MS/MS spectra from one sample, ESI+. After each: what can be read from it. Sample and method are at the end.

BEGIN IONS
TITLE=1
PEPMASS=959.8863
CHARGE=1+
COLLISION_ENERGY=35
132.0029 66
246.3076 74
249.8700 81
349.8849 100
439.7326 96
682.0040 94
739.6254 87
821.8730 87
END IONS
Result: The ion is C61H116NO6+. What was isolated is the M+1 isotope of that ion. Eluted at 13.8 min.

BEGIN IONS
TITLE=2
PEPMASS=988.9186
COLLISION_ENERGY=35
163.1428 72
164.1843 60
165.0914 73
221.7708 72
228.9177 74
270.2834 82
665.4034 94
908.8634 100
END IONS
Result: Ion formula probably C63H120NO6+. What was isolated is the M+2 isotope of that ion. Eluted at 13.8 min.

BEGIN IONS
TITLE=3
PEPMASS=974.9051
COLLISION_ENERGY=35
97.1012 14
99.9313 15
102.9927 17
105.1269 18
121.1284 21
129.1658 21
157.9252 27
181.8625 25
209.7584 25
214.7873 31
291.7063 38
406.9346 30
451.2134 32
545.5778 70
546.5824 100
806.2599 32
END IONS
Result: Ion formula probably C62H118NO6+. What was isolated is the M+2 isotope of that ion. Eluted at 13.8 min.

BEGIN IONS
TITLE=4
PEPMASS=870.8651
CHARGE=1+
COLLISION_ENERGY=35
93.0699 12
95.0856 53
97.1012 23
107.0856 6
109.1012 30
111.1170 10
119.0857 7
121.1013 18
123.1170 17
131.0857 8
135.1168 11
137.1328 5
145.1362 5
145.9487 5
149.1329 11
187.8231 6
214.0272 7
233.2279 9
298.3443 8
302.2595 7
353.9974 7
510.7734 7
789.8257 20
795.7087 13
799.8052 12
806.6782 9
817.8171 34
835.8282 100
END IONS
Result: Likely formula C58H108O3 ([M+NH4]+, ion C58H112NO3+). Estimated probability 0.84. Eluted at 13.8 min.
Fragment ions: 93.0699: C7H9+ | 95.0856: C7H11+ | 97.1012: C7H13+ | 107.0856: C8H11+ | 109.1012: C8H13+ | 111.1170: C8H15+ | 119.0857: C9H11+ | 121.1013: C9H13+ | 123.1170: C9H15+ | 131.0857: C10H11+ | 135.1168: C10H15+ | 137.1328: C10H17+ | 149.1329: C11H17+ | 799.8052: C58H103+ | 817.8171: C58H105O+ | 835.8282: C58H107O2+

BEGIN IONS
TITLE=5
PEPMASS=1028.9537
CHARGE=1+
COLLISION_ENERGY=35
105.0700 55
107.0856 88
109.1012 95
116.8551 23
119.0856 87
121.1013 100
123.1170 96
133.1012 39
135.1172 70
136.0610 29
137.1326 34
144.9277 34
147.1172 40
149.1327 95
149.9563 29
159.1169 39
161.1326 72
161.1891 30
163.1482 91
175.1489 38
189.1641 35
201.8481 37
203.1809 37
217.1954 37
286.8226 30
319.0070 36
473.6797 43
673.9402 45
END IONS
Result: Low-mass fragments fit 163.1482 C12H19+, 161.1326 C12H17+, 159.1169 C12H15+, 149.1327 C11H17+, 147.1172 C11H15+, 137.1326 C10H17+, 135.1172 C10H15+, 123.1170 C9H15+, 121.1013 C9H13+, 119.0856 C9H11+, 109.1012 C8H13+, 107.0856 C8H11+, 105.0700 C8H9+. Formula: undetermined. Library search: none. Eluted at 13.8 min.

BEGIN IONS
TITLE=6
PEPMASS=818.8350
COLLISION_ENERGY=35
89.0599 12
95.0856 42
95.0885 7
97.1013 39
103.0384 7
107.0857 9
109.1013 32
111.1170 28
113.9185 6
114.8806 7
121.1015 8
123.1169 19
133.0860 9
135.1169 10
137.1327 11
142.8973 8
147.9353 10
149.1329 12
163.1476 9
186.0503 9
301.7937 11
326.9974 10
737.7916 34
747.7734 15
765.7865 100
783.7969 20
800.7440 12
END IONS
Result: Likely formula C54H104O3 ([M+NH4]+, ion C54H108NO3+). Estimated probability 0.83. Eluted at 13.8 min.
Fragment ions: 95.0856: C7H11+ | 97.1013: C7H13+ | 103.0384: C4H7O3+ | 107.0857: C8H11+ | 109.1013: C8H13+ | 111.1170: C8H15+ | 121.1015: C9H13+ | 123.1169: C9H15+ | 135.1169: C10H15+ | 137.1327: C10H17+ | 149.1329: C11H17+ | 163.1476: C12H19+ | 737.7916: C53H101+ | 747.7734: C54H99+ | 765.7865: C54H101O+ | 783.7969: C54H103O2+

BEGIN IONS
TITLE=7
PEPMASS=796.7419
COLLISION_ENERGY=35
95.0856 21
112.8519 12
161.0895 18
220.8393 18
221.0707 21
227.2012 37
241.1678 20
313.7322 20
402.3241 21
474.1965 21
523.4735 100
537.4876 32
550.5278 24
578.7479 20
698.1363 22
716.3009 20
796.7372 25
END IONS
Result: Ion formula probably C49H98NO6+. The spectrum may be mixed. Eluted at 13.8 min.

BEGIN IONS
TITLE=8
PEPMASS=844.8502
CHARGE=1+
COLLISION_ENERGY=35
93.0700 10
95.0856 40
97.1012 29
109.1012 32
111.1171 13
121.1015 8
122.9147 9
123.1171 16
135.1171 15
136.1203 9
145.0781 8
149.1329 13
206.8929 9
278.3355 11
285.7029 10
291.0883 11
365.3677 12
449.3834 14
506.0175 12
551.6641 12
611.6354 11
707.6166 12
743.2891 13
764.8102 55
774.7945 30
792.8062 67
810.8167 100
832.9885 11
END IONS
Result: Ion formula probably C56H110NO3+. A better scan would help confirm this. Estimated probability 0.72. Eluted at 13.8 min.
Fragment ions: 93.0700: C7H9+ | 95.0856: C7H11+ | 97.1012: C7H13+ | 109.1012: C8H13+ | 111.1171: C8H15+ | 121.1015: C9H13+ | 123.1171: C9H15+ | 135.1171: C10H15+ | 149.1329: C11H17+ | 611.6354: C40H83O3+ | 792.8062: C56H104O+• | 810.8167: C56H106O2+•

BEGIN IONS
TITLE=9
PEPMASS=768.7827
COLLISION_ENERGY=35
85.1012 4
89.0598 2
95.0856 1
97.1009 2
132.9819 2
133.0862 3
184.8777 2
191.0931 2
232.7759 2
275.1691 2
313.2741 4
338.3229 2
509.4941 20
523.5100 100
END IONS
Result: Ion formula probably C49H102NO4+. Much of the strong signal is not assigned to this ion. Eluted at 13.8 min.

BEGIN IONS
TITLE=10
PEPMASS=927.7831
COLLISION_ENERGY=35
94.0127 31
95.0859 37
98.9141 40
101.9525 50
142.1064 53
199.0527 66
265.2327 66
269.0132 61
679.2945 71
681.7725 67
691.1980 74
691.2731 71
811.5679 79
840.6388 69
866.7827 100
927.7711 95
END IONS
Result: The ion is C57H108KO6+. This ion alone may not settle the call. Much of the strong signal is not assigned to this ion. Eluted at 13.8 min.

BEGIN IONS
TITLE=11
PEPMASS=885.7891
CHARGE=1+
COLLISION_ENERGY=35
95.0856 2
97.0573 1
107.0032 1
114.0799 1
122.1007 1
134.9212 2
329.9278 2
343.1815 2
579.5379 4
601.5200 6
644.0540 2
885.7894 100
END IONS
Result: The ion is C55H106NaO6+. A better scan would help confirm this. Eluted at 13.8 min.

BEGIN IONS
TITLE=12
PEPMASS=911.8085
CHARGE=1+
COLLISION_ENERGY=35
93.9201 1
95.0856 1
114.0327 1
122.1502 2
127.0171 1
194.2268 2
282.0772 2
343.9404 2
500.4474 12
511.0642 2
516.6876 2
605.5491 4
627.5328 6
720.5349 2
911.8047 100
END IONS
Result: Ion formula probably C59H107O6+. A better scan would help confirm this. Eluted at 13.9 min.

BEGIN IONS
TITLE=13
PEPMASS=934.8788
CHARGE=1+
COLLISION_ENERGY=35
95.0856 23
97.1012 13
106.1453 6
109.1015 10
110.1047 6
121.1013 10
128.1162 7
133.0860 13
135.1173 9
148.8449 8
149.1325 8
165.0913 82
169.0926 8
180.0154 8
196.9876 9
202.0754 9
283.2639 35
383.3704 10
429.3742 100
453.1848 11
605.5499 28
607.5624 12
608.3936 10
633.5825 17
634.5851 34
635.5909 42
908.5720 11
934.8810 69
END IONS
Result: Ion formula probably C59H116NO6+. Eluted at 13.9 min.
Fragment ions: 95.0856: C7H11+ | 97.1012: C7H13+ | 109.1015: C8H13+ | 121.1013: C9H13+ | 135.1173: C10H15+ | 149.1325: C11H17+ | 165.0913: C10H13O2+ | 283.2639: C18H35O2+ | 429.3742: C29H49O2+ | 605.5499: C39H73O4+ | 633.5825: C41H77O4+ | 934.8810: C59H116NO6+ (precursor)

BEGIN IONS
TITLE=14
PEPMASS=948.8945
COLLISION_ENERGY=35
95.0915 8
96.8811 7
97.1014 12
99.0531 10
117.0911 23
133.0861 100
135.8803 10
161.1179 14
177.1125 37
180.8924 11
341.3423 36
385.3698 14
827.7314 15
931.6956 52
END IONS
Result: Ion formula probably C60H118NO6+. A better scan would help confirm this. Estimated probability 0.73. The spectrum may be mixed. Eluted at 13.9 min.
Fragment ions: 97.1014: C7H13+ | 117.0911: C6H13O2+ | 161.1179: C8H17O3+ | 341.3423: C22H45O2+ | 385.3698: C27H47N+•

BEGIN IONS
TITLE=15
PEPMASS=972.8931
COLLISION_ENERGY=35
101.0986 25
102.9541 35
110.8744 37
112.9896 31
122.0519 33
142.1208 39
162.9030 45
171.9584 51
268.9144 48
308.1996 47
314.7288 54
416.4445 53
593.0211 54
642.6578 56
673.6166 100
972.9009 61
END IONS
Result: The ion is C62H118NO6+. A better scan would help confirm this. Much of the strong signal is not assigned to this ion. Eluted at 13.9 min.

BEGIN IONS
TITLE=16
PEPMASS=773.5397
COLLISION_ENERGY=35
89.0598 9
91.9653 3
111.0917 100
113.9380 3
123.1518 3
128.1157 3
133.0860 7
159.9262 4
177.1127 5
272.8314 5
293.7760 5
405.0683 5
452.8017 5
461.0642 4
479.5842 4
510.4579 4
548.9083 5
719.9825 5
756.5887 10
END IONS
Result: Low-mass fragments fit 111.0917 C6H11N2+, 89.0598 C4H9O2+. Formula: undetermined. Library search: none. The spectrum may be mixed. Eluted at 13.9 min.

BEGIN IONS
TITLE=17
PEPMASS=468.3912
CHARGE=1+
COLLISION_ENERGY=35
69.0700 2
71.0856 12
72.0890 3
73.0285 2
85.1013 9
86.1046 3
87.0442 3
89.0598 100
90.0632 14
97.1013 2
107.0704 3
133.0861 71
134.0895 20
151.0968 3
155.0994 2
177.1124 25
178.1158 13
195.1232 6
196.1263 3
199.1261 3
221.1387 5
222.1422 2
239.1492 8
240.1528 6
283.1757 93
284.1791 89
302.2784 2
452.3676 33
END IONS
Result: Likely formula C24H50O7 ([M+NH4]+, ion C24H54NO7+). Class: Organooxygen compounds. Estimated probability 0.80. Eluted at 13.9 min.
Candidates for C24H50O7 [M+NH4]+, with the chance of each: Hexaethylene glycol monododecyl ether, CCCCCCCCCCCCOCCOCCOCCOCCOCCOCCO (13%) | CCCCCCCCCCC(C)OCCOCCOCCOCCOCCOCCO (in silico) (6%) | CCCCCCCC(CCCC)OCCOCCOCCOCCOCCOCCO (6%) | CCCCCCCCCC(CC)OCCOCCOCCOCCOCCOCCO (in silico) (3%) | not listed (72%)
Fragment ions: 71.0856: C5H11+ | 85.1013: C6H13+ | 195.1232: C8H19O5+ | 239.1492: C10H23O6+ | 283.1757: C12H27O7+

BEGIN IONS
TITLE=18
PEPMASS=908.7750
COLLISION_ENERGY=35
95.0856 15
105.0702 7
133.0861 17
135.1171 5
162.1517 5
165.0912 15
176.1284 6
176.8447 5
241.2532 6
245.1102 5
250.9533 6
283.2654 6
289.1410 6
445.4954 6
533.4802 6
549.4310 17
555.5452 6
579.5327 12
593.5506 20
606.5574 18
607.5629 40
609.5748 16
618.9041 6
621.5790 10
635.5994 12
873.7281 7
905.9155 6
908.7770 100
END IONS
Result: Low-mass fragments fit 135.1171 C10H15+, 105.0702 C8H9+, 95.0856 C7H11+. Formula: undetermined. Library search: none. Eluted at 13.9 min.

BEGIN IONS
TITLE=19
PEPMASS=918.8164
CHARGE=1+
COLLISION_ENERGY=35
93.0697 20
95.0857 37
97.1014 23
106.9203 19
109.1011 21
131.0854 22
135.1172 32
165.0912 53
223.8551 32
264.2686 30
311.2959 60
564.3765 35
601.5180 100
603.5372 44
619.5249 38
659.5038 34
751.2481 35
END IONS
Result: The ion is C57H108NO7+. Class: Glycerolipids. A better scan would help confirm this. Estimated probability 0.93. Eluted at 14.0 min.
Fragment ions: 93.0697: C7H9+ | 95.0857: C7H11+ | 97.1014: C7H13+ | 109.1011: C8H13+ | 131.0854: C10H11+ | 135.1172: C10H15+ | 165.0912: C10H13O2+ | 264.2686: C18H34N+ | 311.2959: C20H39O2+ | 601.5180: C39H69O4+ | 603.5372: C39H71O4+

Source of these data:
Organism or sample type: Homo sapiens
Instrument: Obitrap ID-X Tribrid
Decomposition stage: Skeletonised
Method: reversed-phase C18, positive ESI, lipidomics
Material: tibial bone
Clinical group: deceased body donor
Time: 219 days post-mortem
Dataset: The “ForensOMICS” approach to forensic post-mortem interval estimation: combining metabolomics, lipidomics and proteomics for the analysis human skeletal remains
